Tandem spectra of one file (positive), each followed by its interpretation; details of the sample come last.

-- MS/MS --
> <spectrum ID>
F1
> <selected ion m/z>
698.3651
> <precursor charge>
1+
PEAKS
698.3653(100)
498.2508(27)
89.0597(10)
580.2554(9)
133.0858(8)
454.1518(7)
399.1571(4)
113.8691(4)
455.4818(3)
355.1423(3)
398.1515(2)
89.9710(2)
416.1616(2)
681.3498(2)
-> Small ions: 89.0597 C4H9O2+. Possible markers: 89.0597 (polyethylene glycol unit). Formula candidates: C32H57N3NaO10S+ (score 0.12, explains 73%). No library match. Retention time: 481 s.

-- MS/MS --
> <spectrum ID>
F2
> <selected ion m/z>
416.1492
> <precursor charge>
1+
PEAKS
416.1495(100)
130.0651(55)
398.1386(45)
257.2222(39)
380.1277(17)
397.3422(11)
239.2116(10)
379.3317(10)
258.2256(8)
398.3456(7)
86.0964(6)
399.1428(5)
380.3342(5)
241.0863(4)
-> Neutral losses: H2O to 398.1386, 2 H2O to 380.1277. Small ions: 130.0651 C9H8N+, 86.0964 C5H12N+. Possible markers: 130.0651 (indole methylene). No formula scored well. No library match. Retention time: 484 s.

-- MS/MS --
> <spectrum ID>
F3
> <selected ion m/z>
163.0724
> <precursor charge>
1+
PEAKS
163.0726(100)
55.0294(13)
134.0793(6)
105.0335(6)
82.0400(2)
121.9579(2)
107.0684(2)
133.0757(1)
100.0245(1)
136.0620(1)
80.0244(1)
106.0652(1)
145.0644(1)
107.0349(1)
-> Small ions: 133.0757 C8H9N2+, 106.0652 C7H8N+, 82.0400 C3H4N3+, 55.0294 C2H3N2+. No formula scored well. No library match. Retention time: 484 s.

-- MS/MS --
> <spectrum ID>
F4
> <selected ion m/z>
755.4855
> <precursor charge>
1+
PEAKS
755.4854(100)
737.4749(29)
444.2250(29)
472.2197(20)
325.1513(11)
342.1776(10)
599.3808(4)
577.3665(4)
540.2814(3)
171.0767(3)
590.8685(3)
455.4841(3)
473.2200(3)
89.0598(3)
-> Neutral losses: H2O to 737.4749. Small ions: 89.0598 C4H9O2+. Formula candidates: C43H67N2O9+ (score 0.40, explains 76%). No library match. Retention time: 486 s.

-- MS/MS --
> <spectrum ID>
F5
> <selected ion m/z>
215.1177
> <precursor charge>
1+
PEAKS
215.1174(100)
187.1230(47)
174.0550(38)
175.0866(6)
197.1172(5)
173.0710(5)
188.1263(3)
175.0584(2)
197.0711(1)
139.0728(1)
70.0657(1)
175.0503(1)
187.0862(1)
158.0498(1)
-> Ion C13H15N2O+, likely [M+H]+ of C13H14N2O; structure open. Retention time: 488 s.
Fragment ions: 215.1174 precursor; 187.1230 C12H15N2+ (CO lost); 175.0866 C10H11N2O+ (C3H4 lost); 173.0710 C10H9N2O+ (C3H6 lost)
Candidates, with the chance of each: Mofebutazone, CCCCC1C(=O)NN(c2ccccc2)C1=O as [M+H-H2O]+, p=0.13; CC12CCCCC(C#N)(C#N)C1=CCC2=O as [M+H]+, p=0.04; Cc1cc(C=O)cn2c3c(nc12)CCCC3 as [M+H]+, p=0.03; 2-(1,3,3-trimethyl-2-oxoindol-5-yl)acetonitrile, CN1C(=O)C(C)(C)c2cc(CC#N)ccc21 as [M+H]+, p=0.03; something else, p=0.77

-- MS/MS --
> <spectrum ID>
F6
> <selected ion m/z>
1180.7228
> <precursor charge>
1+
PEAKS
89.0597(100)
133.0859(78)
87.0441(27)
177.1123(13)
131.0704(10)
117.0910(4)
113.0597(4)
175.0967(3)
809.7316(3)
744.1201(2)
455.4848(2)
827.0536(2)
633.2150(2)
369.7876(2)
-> [M+NH4]+ of C52H106O27; best candidate, uncertain: OCCOCCOCCOCCOCCOCCOCCOCCOCCOCCOCCOCCOCCOCCOCCOCCOCCOCCOCCOCCOCCOCCOCCOCCOCCOCCO. Retention time: 492 s.
Fragment ions: 177.1123 C8H17O4+; 133.0859 C6H13O3+; 131.0704 C6H11O3+; 117.0910 C6H13O2+; 89.0597 C4H9O2+; 87.0441 C4H7O2+
Candidates for C52H106O27 [M+NH4]+, with the chance of each: OCCOCCOCCOCCOCCOCCOCCOCCOCCOCCOCCOCCOCCOCCOCCOCCOCCOCCOCCOCCOCCOCCOCCOCCOCCOCCO, p=0.55; something else, p=0.45

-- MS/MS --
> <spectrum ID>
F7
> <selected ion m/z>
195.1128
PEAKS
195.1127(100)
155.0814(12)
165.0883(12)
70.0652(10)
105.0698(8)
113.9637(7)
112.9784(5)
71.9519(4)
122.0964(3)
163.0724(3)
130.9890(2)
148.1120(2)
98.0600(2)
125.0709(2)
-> Ion C10H15N2O2+, likely [M+H]+ of C10H14N2O2; structure open. Retention time: 492 s.

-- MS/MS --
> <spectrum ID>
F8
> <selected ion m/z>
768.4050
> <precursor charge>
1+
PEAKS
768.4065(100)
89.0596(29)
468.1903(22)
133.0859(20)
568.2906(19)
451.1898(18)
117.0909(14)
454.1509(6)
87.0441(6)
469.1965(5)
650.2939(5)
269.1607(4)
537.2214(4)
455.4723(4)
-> Small ions: 133.0859 C6H13O3+, 89.0596 C4H9O2+, 87.0441 C4H7O2+. Possible markers: 133.0859 (polyethylene glycol unit), 89.0596 (polyethylene glycol unit). No formula scored well. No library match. Retention time: 493 s.

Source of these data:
Source: Micromonospora chokoriensis
Mass spectrometer: Q Exactive
Preparation in this study: Bligh and Dyer liquid-liquid extraction of agar-grown cultures; dried lower layer reconstituted in methanol; LC-MS/MS on Q Exactive.
Sample: method: Q Exactive; extract: Bligh and Dyer extraction, lower layer, methanol reconstituted; medium: A1 agar
Study: Micromonospora DesFerrioxamines
Keywords: Micromonospora, Desferrioxamine, Ferrioxamine
Repository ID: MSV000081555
